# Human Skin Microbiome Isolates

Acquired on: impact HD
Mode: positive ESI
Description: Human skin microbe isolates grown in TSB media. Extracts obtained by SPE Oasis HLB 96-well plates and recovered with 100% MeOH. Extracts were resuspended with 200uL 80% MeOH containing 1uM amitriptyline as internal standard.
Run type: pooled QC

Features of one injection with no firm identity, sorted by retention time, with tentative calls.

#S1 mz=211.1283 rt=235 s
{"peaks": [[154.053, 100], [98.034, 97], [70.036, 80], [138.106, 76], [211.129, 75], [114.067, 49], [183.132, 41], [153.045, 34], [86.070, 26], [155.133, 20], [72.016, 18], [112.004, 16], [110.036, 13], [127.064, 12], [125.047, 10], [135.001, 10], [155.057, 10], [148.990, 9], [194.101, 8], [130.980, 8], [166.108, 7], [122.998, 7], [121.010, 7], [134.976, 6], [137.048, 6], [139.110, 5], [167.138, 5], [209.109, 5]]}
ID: Precursor loses CO to 183.132. No confident formula. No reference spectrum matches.

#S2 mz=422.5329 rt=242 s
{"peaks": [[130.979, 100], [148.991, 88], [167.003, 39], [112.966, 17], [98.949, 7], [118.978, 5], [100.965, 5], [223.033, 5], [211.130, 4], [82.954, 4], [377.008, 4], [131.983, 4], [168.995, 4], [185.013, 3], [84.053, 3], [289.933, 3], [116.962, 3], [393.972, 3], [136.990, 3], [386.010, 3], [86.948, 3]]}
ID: Likely inorganic or metal-containing ion.

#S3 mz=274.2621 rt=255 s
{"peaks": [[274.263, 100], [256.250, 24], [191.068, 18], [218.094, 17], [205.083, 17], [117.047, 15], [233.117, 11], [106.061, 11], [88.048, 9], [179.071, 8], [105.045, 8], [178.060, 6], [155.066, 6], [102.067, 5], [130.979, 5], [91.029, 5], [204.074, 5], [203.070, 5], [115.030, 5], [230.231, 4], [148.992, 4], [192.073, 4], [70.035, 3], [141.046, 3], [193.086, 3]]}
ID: Precursor loses H2O to 256.250. No confident formula. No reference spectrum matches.

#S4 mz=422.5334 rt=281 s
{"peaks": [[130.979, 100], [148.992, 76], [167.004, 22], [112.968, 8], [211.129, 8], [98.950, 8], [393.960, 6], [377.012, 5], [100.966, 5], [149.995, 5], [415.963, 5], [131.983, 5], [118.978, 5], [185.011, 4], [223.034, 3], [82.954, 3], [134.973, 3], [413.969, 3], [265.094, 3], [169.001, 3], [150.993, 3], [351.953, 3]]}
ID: Likely inorganic or metal-containing ion.

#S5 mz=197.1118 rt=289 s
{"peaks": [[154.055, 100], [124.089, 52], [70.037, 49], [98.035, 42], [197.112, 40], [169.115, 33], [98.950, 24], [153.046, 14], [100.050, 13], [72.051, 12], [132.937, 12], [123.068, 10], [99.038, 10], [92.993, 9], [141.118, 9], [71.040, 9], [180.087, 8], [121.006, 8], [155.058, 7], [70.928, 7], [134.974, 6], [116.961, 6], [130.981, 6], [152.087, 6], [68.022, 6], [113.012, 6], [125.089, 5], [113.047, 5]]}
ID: Precursor loses CO to 169.115. No confident formula. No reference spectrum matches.

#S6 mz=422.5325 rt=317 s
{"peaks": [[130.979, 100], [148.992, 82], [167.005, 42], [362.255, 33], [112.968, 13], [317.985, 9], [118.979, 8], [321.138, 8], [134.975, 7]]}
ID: Likely inorganic or metal-containing ion.

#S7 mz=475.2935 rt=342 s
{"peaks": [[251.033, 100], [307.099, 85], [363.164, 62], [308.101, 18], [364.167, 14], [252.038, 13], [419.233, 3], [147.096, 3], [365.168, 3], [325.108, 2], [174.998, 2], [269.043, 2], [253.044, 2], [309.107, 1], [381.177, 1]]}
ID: Best ion formula, uncertain: C26H35N8O+. Another ion of the same compound would help confirm this. Some main peaks are unassigned, so the spectrum may be mixed.

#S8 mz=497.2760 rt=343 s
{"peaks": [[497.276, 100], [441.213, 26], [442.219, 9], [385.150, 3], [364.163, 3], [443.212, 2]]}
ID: Best ion formula, uncertain: C26H34N8NaO+. This scan alone may not settle the call.
Annotated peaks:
  385.150 C18H18N8NaO+
  441.213 C22H26N8NaO+ loss of C4H8
  442.219 C22H27N8NaO+•
  497.276 C26H34N8NaO+ (precursor)

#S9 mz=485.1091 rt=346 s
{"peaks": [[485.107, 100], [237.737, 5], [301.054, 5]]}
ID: Likely siloxane background ion. This scan alone may not settle the call.

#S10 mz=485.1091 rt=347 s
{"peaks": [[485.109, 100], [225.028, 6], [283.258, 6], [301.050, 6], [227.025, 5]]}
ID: Likely siloxane background ion. This scan alone may not settle the call.

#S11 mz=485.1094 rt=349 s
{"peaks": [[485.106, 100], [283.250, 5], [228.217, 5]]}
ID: Likely siloxane background ion. This scan alone may not settle the call.

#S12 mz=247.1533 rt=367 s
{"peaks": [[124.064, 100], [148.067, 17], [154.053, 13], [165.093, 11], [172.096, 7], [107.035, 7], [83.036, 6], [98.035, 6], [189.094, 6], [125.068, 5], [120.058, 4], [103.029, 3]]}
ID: No confident formula. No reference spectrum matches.

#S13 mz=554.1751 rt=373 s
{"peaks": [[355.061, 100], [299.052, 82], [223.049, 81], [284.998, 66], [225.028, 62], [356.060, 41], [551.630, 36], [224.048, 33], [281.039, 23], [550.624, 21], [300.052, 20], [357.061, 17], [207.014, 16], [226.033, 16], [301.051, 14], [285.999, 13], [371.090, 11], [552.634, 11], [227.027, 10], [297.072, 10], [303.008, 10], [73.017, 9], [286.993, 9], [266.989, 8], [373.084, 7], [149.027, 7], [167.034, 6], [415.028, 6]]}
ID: Best ion formula, uncertain: C26H29ClN7O3S+. Another ion of the same compound would help confirm this.
Annotated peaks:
  149.027 C5H9O3S+
  225.028 C7H6ClN6O+
  286.993 C15H8ClO2S+
  297.072 C15H18ClO2S+
  355.061 C15H11N6O3S+
  371.090 C18H16ClN4O3+

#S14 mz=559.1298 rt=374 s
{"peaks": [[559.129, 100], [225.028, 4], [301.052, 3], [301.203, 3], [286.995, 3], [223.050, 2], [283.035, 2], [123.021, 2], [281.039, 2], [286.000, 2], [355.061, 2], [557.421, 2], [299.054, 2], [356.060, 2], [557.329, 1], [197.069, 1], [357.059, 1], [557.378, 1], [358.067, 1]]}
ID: Best ion formula, uncertain: C26H25ClN6NaO3S+. This scan alone may not settle the call.
Ranked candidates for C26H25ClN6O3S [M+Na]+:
  N#CCCN(C1CCCC1)S(=O)(=O)c1ccc(Nc2ncc3c(n2)-c2ccc(Cl)cc2NC(=O)C3)cc1 0.08
  [C-]#[N+]CCN(C1CCCC1)S(=O)(=O)c1ccc(Nc2ncc3c(n2)-c2ccc(Cl)cc2NC(=O)C3)cc1 0.03
  other 0.89
Annotated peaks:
  299.054 C15H8N4NaO2+
  357.059 C22H13O3S+
  559.129 C26H25ClN6NaO3S+ (precursor)

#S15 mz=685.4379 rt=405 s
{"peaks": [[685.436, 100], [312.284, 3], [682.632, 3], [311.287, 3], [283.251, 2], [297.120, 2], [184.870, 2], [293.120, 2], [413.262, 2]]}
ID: Best ion formula, uncertain: C42H63NaO4P+. Another ion of the same compound would help confirm this.

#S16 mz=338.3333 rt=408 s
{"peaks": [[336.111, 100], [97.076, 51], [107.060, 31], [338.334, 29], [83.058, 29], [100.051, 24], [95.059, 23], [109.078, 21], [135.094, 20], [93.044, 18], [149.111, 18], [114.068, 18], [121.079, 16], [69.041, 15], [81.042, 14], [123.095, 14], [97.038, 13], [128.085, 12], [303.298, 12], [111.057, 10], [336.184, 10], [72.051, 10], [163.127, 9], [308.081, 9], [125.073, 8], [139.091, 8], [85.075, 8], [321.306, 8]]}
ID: No confident formula. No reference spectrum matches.

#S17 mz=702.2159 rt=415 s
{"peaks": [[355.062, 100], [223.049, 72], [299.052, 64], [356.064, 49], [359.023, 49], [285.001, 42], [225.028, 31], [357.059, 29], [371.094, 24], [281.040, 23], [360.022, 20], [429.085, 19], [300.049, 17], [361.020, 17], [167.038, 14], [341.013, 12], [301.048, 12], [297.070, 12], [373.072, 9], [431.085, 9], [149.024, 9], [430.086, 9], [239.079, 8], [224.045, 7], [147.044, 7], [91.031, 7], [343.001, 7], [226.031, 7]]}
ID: Tentative formulas, best first: C33H40N3O10S2+, score 0.14. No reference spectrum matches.

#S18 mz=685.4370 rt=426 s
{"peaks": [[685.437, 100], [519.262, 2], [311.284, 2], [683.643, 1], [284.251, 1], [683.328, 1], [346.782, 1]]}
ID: Best ion formula, uncertain: C37H67O7P2+. This scan alone may not settle the call.

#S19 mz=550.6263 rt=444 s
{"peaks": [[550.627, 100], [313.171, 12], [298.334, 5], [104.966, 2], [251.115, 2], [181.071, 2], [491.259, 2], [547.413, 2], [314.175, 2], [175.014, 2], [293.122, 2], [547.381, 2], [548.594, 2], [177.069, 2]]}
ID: Likely inorganic or metal-containing ion. This scan alone may not settle the call.
